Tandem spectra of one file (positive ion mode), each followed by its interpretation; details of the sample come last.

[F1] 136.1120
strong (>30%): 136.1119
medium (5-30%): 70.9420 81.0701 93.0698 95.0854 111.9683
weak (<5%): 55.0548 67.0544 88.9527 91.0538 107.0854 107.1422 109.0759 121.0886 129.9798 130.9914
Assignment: The ion is C9H14N+. tR 416 s.

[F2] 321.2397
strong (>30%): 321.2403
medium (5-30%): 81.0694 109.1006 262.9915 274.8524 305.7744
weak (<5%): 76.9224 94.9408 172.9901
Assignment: Ion formula probably C18H34NaO3+. Another ion of the same compound would help confirm this. tR 417 s.

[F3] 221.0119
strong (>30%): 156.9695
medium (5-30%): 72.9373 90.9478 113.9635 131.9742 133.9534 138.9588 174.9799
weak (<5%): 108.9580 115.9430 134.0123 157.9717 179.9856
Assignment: Reads as inorganic or metal-containing ion. tR 418 s.

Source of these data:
Source: Rattus norvegicus
Mass spectrometer: Q Exactive
Preparation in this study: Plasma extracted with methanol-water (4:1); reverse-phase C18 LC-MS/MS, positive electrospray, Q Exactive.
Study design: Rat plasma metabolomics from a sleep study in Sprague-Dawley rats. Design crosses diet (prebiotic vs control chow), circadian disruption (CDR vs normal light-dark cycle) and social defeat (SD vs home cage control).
Treatment: control diet
Method: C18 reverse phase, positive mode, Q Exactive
Time: day 60
Light cycle: circadian disruption
Strain: Sprague-Dawley
Extract: methanol-water (4:1)
Material: blood plasma
Latitude and longitude as deposited: 40.10 N, 102.50 W
Dataset: ONR Primary - Rat - plasma
Tags: GNPS, ONR, sleep, metabolomics
